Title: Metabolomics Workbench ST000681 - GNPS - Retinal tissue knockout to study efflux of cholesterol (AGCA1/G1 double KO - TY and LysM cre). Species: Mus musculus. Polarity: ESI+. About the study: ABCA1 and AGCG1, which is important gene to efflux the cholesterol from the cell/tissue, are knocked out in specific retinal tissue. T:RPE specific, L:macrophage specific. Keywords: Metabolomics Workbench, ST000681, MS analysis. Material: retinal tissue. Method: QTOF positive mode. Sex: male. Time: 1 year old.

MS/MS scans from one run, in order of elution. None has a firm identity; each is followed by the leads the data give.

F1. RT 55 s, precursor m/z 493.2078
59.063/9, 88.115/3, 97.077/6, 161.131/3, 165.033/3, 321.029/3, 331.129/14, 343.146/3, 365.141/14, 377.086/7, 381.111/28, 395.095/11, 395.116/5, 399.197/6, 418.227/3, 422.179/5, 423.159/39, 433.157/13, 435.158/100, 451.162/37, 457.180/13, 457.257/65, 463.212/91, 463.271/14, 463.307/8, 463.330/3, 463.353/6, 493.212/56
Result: Precursor loses C3H6 to 451.162. Low-mass fragments fit 97.077 C5H9N2+. No formula scored well. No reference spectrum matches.

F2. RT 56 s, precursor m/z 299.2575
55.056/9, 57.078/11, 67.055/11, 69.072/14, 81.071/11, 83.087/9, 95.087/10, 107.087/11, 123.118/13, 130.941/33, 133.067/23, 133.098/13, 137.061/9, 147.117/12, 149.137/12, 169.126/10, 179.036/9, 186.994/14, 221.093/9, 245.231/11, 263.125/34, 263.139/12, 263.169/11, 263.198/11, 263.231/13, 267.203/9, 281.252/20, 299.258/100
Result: Best ion formula, uncertain: C18H35O3+. Some main peaks are unassigned, so the spectrum may be mixed.

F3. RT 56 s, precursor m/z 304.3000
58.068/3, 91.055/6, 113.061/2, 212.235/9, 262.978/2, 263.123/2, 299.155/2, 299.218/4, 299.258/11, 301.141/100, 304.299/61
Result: Best ion formula, uncertain: C21H38N+. Some main peaks are unassigned, so the spectrum may be mixed.

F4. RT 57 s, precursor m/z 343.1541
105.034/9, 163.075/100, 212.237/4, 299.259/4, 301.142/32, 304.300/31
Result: Likely Di(propylene glycol) dibenzoate, CC(COCC(C)OC(=O)c1ccccc1)OC(=O)c1ccccc1 (C20H22O5, [M+H]+).
Fragment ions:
  105.034 C7H5O+ benzoyl
  163.075 C10H11O2+ from *CC(C)OC(=O)c1ccccc1
Ranked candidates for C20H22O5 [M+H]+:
  0.82 Di(propylene glycol) dibenzoate, CC(COCC(C)OC(=O)c1ccccc1)OC(=O)c1ccccc1
  0.18 other

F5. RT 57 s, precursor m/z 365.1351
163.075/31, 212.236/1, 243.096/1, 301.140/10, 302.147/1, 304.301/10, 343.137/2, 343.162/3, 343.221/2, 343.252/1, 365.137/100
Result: Likely Di(propylene glycol) dibenzoate, CC(COCC(C)OC(=O)c1ccccc1)OC(=O)c1ccccc1 (C20H22O5, [M+Na]+). Another ion of the same compound would help confirm this.
Fragment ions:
  163.075 C10H11O2+ from *CC(C)OC(=O)c1ccccc1
  365.137 C20H22NaO5+ precursor

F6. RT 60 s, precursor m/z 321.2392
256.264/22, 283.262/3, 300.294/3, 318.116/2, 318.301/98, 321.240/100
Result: Composition C18H34NaO3+; not identified further. Another ion of the same compound would help confirm this. Some main peaks are unassigned, so the spectrum may be mixed.

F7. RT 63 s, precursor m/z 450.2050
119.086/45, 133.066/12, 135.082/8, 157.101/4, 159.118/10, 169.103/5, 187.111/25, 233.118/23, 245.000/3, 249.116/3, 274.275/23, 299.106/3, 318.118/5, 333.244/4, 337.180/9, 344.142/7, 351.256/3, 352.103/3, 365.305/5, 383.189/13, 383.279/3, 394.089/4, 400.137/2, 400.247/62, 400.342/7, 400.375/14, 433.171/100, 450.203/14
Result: Low-mass fragments fit 159.118 C12H15+, 135.082 C9H11O+, 119.086 C9H11+. No formula scored well. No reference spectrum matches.

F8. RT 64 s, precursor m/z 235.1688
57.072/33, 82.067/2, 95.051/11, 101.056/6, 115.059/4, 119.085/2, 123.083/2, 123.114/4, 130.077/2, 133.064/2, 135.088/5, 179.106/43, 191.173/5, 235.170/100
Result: Ion C15H23O2+, likely [M+H]+ of C15H22O2; structure open.

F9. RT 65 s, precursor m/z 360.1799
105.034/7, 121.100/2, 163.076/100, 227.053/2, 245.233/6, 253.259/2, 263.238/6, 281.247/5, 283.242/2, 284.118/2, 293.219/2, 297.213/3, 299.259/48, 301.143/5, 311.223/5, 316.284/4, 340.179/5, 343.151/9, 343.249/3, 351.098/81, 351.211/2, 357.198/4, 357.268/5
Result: Best ion formula, uncertain: C20H26NO5+. Some main peaks are unassigned, so the spectrum may be mixed.

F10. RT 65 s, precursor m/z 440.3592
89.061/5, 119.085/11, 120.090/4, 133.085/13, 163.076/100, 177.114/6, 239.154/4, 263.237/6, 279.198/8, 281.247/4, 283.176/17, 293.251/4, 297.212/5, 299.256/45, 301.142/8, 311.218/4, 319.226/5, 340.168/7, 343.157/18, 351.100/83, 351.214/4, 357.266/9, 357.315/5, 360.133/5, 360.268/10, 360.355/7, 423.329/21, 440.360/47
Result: Best ion formula, uncertain: C22H50NO7+. A better scan would help confirm this.

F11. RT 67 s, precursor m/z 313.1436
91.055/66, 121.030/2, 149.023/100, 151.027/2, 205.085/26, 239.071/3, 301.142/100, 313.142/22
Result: Composition C19H21O4+; not identified further.
Fragment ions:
  91.055 C7H7+
  149.023 C8H5O3+
  205.085 C12H13O3+
  313.142 C19H21O4+ precursor

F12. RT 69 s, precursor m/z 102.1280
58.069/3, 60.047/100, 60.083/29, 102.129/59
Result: Best ion formula, uncertain: C6H16N+. Some main peaks are unassigned, so the spectrum may be mixed.

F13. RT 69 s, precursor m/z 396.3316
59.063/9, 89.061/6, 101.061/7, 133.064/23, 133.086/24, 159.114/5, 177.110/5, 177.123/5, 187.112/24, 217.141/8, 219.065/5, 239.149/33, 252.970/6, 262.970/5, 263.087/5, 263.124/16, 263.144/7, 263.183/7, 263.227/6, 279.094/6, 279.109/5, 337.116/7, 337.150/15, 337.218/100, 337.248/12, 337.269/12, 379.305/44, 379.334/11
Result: Precursor loses NH3 to 379.305. Low-mass fragments fit 89.061 C4H9O2+. No formula scored well. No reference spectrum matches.

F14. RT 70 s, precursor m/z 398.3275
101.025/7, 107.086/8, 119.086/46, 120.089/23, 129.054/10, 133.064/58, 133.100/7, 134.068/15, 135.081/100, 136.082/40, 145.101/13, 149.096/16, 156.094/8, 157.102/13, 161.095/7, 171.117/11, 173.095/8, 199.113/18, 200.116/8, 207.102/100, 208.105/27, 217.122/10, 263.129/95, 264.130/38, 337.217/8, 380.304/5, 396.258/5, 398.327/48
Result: Best ion formula, uncertain: C23H44NO4+.
Fragment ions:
  107.086 C8H11+
  119.086 C9H11+
  129.054 C6H9O3+
  133.064 C9H9O+
  135.081 C9H11O+
  145.101 C11H13+
  149.096 C10H13O+
  157.102 C12H13+
  171.117 C13H15+
  199.113 C14H15O+
  207.102 C12H15O3+
  217.122 C14H17O2+
  398.327 C23H44NO4+ precursor

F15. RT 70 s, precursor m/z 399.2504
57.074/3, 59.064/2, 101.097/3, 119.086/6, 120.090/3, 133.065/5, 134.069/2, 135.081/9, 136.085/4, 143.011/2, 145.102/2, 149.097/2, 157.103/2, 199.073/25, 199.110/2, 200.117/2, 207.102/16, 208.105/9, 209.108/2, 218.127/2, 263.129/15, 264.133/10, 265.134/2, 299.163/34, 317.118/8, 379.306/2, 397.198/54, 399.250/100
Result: Best ion formula, uncertain: C18H40O7P+.

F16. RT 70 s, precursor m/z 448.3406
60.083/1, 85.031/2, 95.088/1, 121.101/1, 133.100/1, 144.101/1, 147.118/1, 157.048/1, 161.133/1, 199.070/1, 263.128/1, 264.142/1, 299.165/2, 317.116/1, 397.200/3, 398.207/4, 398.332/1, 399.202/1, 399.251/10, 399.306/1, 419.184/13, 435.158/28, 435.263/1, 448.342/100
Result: Best ion formula, uncertain: C27H46NO4+.

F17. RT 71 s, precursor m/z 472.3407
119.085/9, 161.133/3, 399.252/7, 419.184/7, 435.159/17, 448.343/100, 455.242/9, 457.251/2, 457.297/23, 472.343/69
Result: Best ion formula, uncertain: C22H51NO7P+. May be an in-source fragment.

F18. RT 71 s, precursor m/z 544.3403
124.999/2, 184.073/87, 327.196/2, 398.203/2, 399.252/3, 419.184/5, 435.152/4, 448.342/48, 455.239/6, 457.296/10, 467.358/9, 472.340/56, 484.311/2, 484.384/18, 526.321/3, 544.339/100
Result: Ion C28H51NO7P+, likely [M+H]+ of C28H50NO7P; structure open.
Fragment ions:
  184.073 C5H15NO4P+
  448.342 C27H46NO4+ (loss of CH5O3P)
  544.339 C28H51NO7P+ precursor

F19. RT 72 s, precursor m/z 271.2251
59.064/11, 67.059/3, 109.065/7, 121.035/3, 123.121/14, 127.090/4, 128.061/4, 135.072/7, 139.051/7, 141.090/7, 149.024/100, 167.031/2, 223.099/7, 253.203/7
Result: No formula scored well. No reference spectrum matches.
